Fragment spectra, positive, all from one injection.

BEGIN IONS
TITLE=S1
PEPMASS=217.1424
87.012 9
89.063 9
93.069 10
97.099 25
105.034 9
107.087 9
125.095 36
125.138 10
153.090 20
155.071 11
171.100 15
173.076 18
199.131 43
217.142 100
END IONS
Likely formula C11H20O4 ([M+H]+, ion C11H21O4+). tR 4.5 min.

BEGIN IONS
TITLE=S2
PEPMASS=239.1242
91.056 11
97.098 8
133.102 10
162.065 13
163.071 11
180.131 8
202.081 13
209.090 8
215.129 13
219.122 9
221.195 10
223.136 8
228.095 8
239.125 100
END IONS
Composition C11H20NaO4+; not identified further. This ion alone may not settle the call. tR 4.5 min.

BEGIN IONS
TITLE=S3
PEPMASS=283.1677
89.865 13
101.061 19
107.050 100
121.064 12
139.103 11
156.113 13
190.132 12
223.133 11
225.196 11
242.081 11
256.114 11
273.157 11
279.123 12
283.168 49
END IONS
Best ion formula, uncertain: C19H23O2+. tR 4.5 min.

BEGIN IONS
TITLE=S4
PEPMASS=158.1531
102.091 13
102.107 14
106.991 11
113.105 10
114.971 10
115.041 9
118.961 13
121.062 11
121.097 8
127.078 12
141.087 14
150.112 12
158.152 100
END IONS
Best ion formula, uncertain: C9H20NO+. A better scan would help confirm this. tR 4.5 min.

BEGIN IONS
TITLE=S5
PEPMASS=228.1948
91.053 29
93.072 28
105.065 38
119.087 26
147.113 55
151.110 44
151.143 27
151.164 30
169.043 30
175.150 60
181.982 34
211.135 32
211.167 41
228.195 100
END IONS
Best ion formula, uncertain: C13H26NO2+. Some main peaks are unassigned, so the spectrum may be mixed. tR 4.6 min.

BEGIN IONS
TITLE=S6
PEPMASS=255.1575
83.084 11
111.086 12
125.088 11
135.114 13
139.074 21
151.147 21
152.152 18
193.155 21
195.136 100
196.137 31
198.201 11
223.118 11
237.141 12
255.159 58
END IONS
Best ion formula, uncertain: C14H23O4+. A better scan would help confirm this. tR 4.6 min.
Peaks: m/z 255.159 C14H23O4+ (precursor); m/z 195.136 C12H19O2+; m/z 151.147 C11H19+; m/z 139.074 C8H11O2+; m/z 83.084 C6H11+

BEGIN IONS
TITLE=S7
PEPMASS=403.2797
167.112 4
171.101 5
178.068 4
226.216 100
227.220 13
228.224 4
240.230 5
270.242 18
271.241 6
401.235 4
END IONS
Best ion formula, uncertain: C20H39N2O6+. A better scan would help confirm this. tR 4.6 min.
Chance of each structure for C20H38N2O6 [M+H]+: CCCCCCCCCCCC(=O)NCCN(CCOCC(=O)O)CC(=O)O 24%; none of these 76%
Peaks: m/z 270.242 C16H32NO2+; m/z 240.230 C15H30NO+; m/z 226.216 C14H28NO+; m/z 171.101 C9H15O3+

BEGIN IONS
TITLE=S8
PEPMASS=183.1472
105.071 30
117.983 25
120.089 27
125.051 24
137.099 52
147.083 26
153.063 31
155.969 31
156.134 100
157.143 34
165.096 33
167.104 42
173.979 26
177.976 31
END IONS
Best ion formula, uncertain: C10H19N2O+. This spectrum alone may not be enough to confirm it. Some main peaks are unassigned, so the spectrum may be mixed. tR 4.7 min.

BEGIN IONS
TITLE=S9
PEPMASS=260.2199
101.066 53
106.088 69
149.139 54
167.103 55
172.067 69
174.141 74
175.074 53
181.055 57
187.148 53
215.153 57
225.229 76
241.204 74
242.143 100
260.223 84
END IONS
Best ion formula, uncertain: C14H30NO3+. A better scan would help confirm this. Some main peaks are unassigned, so the spectrum may be mixed. tR 4.7 min.

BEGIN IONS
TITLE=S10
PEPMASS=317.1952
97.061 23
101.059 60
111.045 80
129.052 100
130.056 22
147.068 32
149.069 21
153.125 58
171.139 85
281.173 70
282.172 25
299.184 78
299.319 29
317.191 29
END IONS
Best ion formula, uncertain: C16H29O6+. Some main peaks are unassigned, so the spectrum may be mixed. tR 4.7 min.

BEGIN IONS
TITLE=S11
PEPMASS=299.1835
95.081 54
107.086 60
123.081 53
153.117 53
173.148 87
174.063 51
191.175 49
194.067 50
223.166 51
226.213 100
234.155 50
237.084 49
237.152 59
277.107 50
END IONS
Best ion formula, uncertain: C16H27O5+. Some main peaks are unassigned, so the spectrum may be mixed. tR 4.7 min.

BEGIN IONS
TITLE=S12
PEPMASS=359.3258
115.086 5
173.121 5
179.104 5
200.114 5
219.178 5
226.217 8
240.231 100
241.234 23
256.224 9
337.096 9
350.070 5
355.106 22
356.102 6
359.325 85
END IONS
[M]+ of C20H43N2O3; a weak lead is CCCCCCCCCCCC(=O)NCCC[N+](C)(C)CC(O)CO or something close to it. Class: Fatty Acyls. A better scan would help confirm this. tR 4.7 min.
Chance of each structure for C20H43N2O3 [M]+: CCCCCCCCCCCC(=O)NCCC[N+](C)(C)CC(O)CO 68%; none of these 32%
Peaks: m/z 359.325 C20H43N2O3+ (precursor); m/z 240.231 C15H30NO+; m/z 226.217 C14H28NO+; m/z 115.086 C5H11N2O+

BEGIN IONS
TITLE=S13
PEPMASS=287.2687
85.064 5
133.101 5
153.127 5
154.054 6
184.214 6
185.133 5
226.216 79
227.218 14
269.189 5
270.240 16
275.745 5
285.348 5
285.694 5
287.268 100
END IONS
Likely formula C16H34N2O2 ([M+H]+, ion C16H35N2O2+). tR 4.8 min.
Peaks: m/z 287.268 C16H35N2O2+ (precursor); m/z 226.216 C14H28NO+; m/z 153.127 C10H17O+; m/z 133.101 C10H13+; m/z 85.064 C5H9O+

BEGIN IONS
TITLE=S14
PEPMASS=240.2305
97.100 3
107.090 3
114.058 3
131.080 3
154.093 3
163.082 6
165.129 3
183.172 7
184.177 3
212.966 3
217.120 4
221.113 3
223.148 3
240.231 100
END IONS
Best ion formula, uncertain: C15H30NO+. A better scan would help confirm this. tR 4.8 min.

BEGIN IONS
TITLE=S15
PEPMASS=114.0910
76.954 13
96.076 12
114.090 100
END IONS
Composition C6H12NO+; not identified further. A better scan would help confirm this. tR 4.8 min.

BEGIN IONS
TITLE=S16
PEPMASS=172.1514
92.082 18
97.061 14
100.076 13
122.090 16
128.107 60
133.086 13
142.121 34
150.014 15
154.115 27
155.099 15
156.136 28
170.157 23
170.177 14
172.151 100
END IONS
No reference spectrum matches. Formula: undetermined. tR 4.8 min.

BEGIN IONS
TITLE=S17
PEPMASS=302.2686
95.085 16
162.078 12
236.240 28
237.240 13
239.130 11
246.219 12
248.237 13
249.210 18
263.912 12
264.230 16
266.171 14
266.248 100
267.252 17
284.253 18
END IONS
Best ion formula, uncertain: C17H36NO3+. tR 4.8 min.

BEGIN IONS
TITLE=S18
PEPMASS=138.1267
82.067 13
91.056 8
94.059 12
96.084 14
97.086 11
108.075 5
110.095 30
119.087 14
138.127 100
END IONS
Likely formula C9H15N ([M+H]+, ion C9H16N+). tR 4.8 min.

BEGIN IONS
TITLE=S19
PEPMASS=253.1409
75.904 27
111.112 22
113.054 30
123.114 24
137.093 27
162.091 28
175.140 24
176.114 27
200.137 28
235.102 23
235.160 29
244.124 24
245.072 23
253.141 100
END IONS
Best ion formula, uncertain: C12H22NaO4+. This ion alone may not settle the call. Some main peaks are unassigned, so the spectrum may be mixed. tR 4.8 min.

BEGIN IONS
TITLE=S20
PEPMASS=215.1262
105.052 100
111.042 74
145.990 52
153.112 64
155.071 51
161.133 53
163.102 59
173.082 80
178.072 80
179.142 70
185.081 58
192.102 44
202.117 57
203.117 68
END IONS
Best ion formula, uncertain: C11H19O4+. Possibly formed in the source. Some main peaks are unassigned, so the spectrum may be mixed. tR 4.9 min.

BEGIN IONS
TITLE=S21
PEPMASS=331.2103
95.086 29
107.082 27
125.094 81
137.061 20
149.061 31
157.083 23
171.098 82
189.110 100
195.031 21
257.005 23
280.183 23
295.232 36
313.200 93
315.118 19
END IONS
Best ion formula, uncertain: C17H31O6+. Some main peaks are unassigned, so the spectrum may be mixed. tR 4.9 min.

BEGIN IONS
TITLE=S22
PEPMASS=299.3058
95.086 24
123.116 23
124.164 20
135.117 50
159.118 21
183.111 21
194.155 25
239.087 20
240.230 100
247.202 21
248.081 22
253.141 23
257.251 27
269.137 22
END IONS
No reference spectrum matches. Formula candidates: C18H39N2O+, score 0.09. By mass alone: 95.086 C7H11+. tR 4.9 min.

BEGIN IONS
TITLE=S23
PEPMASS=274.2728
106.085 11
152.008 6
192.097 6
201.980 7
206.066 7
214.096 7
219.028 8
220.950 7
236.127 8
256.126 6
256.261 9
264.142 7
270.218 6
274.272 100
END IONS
Composition C16H36NO2+; not identified further. tR 4.9 min.

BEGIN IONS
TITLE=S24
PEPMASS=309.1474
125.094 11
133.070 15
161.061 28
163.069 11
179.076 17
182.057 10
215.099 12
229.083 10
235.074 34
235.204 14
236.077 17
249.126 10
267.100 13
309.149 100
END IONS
Best ion formula, uncertain: C20H21O3+. tR 5.0 min.

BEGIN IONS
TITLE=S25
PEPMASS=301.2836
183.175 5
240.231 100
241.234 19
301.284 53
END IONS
[M+H]+ of C17H36N2O2; a weak lead is lauramidopropyl dimethylamine oxide, CCCCCCCCCCCC(=O)NCCC[N+](C)(C)[O-] or something close to it. A better scan would help confirm this. tR 5.0 min.
Chance of each structure for C17H36N2O2 [M+H]+: lauramidopropyl dimethylamine oxide, CCCCCCCCCCCC(=O)NCCC[N+](C)(C)[O-] 54%; none of these 46%
Peaks: m/z 301.284 C17H37N2O2+ (precursor); m/z 240.231 C15H30NO+; m/z 183.175 C12H23O+

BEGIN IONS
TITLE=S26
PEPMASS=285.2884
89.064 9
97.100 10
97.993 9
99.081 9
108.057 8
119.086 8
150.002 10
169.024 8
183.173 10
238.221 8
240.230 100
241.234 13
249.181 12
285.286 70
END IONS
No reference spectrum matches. Formula candidates: C17H37N2O+, score 0.15. Mass differences fit C2H7N to 240.230. By mass alone: 99.081 C6H11O+, 97.100 C7H13+. tR 5.0 min.

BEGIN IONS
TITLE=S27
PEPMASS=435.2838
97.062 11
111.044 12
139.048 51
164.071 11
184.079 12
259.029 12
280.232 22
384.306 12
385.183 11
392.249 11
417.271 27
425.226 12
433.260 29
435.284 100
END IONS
Best ion formula, uncertain: C24H39N2O5+. A better scan would help confirm this. tR 5.0 min.

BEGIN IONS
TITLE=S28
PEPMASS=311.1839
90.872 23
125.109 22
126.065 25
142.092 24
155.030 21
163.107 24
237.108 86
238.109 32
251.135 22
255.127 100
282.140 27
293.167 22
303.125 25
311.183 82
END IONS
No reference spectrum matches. Formula: undetermined. tR 5.0 min.

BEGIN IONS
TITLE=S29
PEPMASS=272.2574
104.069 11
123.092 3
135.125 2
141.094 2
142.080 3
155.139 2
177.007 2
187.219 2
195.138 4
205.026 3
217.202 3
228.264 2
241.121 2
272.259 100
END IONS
Composition C16H34NO2+; not identified further. tR 5.0 min.

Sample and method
Organism: Homo sapiens
Mass spectrometer: maXis
Method: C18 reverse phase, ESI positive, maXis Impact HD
Clinical group: healthy
Material: skin swab, pinky finger
Extract: ethanol-water (1:1)
Dataset: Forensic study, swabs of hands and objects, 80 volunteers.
Tags: Forensic, Objects, Human habitat, Hands, Skin, Swab
